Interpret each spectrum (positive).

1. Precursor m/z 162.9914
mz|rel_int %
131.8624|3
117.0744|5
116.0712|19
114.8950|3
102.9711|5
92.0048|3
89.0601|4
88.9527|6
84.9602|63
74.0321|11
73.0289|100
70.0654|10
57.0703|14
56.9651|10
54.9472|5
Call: No confident formula. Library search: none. The spectrum may be mixed. Elutes at 13.2 min. Collision energy 35.

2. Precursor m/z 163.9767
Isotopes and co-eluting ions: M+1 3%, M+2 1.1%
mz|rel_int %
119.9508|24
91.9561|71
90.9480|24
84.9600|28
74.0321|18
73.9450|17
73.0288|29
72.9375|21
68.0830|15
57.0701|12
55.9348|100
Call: Likely inorganic or metal-containing ion. (p = 0.80). Elutes at 13.2 min. Collision energy 35.

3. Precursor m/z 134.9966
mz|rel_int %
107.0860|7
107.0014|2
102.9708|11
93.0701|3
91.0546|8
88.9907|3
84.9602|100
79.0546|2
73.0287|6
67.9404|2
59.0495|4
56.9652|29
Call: Likely calcium adduct ion: CaC2H7O4+. (p = 0.78) The spectrum may be mixed. Elutes at 13.2 min. Collision energy 35.

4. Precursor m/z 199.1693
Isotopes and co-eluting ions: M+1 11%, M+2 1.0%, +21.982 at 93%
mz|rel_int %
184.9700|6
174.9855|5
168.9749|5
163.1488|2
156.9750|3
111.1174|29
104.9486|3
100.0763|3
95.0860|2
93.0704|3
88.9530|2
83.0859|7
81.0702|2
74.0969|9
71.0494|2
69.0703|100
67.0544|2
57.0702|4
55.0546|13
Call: Ion C12H23O2+, likely [M+H]+ of C12H22O2; structure open. (p = 0.88). Elutes at 13.2 min. Collision energy 35.
Peaks: 55.0546 C4H7+ (C8H16O2 lost); 57.0702 C4H9+ (C8H14O2 lost); 69.0703 C5H9+ (C7H14O2 lost); 83.0859 C6H11+ (C6H12O2 lost); 111.1174 C8H15+ (C4H8O2 lost)

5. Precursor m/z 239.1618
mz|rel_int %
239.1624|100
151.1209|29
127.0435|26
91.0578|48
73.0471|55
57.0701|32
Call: Likely siloxane background ion. This scan alone may not settle the call. (p = 0.93) The spectrum may be mixed. Elutes at 13.2 min. Collision energy 35.

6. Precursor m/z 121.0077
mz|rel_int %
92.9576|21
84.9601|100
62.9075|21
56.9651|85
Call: Likely inorganic or metal-containing ion. (p = 0.80) The spectrum may be mixed. Elutes at 13.2 min. Collision energy 35.

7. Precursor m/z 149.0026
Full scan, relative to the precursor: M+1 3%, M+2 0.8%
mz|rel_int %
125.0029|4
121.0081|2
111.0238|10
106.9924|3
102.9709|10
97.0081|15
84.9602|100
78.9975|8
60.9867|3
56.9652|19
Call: Likely calcium adduct ion: CaC5H5N2O+. (p = 0.70). Elutes at 13.2 min. Collision energy 35.

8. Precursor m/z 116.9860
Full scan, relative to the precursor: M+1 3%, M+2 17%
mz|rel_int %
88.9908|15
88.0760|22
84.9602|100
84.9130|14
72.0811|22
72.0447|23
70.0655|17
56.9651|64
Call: Likely inorganic or metal-containing ion. This scan alone may not settle the call. (p = 0.78). Elutes at 13.2 min. Collision energy 35.

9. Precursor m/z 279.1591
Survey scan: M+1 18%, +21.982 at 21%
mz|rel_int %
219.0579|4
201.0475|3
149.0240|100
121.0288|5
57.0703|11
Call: [M+H]+ of C16H22O4; probably Dibutyl phthalate, CCCCOC(=O)c1ccccc1C(=O)OCCCC or a near isomer. Likely class: Benzene and substituted derivatives. (p = 0.82). Elutes at 13.2 min. Collision energy 35.
Chance of each structure for C16H22O4 [M+H]+: Dibutyl phthalate, CCCCOC(=O)c1ccccc1C(=O)OCCCC (82%); Diisobutyl phthalate, CC(C)COC(=O)c1ccccc1C(=O)OCC(C)C (6%); other (12%)
Peaks: 57.0703 C4H9+; 121.0288 C7H5O2+ (C9H18O2 lost); 149.0240 C8H5O3+ (C8H18O lost)

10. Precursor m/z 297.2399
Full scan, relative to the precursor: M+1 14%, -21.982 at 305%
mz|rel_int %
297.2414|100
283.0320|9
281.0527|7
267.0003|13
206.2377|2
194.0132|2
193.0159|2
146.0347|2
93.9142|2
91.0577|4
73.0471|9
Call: Composition C16H34NaO3+; not identified further. This ion alone may not settle the call. Elutes at 13.2 min. Collision energy 35.

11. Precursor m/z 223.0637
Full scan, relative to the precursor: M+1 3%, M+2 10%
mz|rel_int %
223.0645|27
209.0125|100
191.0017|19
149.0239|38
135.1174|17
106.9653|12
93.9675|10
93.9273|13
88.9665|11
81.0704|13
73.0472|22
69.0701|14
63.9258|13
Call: By mass alone: 81.0704 C6H9+, 69.0701 C5H9+. No confident formula. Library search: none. Elutes at 13.2 min. Collision energy 35.

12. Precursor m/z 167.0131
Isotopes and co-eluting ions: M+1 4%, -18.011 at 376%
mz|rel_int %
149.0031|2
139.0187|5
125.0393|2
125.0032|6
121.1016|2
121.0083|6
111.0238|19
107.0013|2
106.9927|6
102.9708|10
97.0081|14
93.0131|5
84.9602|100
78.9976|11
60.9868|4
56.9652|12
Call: Likely calcium adduct ion: CaC5H7N2O2+. (p = 0.70). Elutes at 13.2 min. Collision energy 35.

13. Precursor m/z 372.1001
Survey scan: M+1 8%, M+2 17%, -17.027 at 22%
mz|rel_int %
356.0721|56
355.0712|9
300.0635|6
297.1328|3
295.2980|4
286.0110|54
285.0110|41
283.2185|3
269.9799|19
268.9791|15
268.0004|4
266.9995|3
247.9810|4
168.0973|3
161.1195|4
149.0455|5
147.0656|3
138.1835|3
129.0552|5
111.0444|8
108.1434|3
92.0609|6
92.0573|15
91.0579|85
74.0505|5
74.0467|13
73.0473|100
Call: By mass alone: 149.0455 C5H9O5+, 111.0444 C6H7O2+. No confident formula. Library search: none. Elutes at 13.2 min. Collision energy 35.

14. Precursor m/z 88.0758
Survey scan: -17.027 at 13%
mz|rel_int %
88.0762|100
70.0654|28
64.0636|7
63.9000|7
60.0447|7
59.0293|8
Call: Ion C4H10NO+, likely [M+H]+ of C4H9NO; structure open. (p = 0.80). Elutes at 13.2 min. Collision energy 35.
Chance of each structure for C4H9NO [M+H]+: 2-(1-Aziridinyl)ethanol, OCCN1CC1 (17%); 1-ethylaziridin-2-ol, CCN1CC1O (10%); 2-aminobut-3-en-2-ol, C=CC(C)(N)O (6%); other (67%)
Peaks: 60.0447 C2H6NO+ (C2H4 lost); 70.0654 C4H8N+ (H2O lost); 88.0762 C4H10NO+ (precursor)

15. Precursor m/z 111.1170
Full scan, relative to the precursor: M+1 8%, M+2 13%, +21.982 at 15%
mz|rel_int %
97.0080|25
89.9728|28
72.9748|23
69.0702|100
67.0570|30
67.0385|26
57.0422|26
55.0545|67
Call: Ion C8H15+, likely [M+H-H2O]+ of C8H16O; structure open. This scan alone may not settle the call. (p = 0.76). Elutes at 13.2 min. Collision energy 35.
Peaks: 55.0545 C4H7+ (C4H8 lost); 69.0702 C5H9+ (C3H6 lost)

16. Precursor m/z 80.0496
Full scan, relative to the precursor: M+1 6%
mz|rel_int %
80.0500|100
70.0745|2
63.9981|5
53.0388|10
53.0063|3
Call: Composition C5H6N+; not identified further. This scan alone may not settle the call. Elutes at 13.2 min. Collision energy 35.

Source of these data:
Organism: Vibrio cholerae
MS platform: Thermo Fusion Orbitrap
Strain: N16961 background
Material: bacterial cells
Method: rp pos
Study: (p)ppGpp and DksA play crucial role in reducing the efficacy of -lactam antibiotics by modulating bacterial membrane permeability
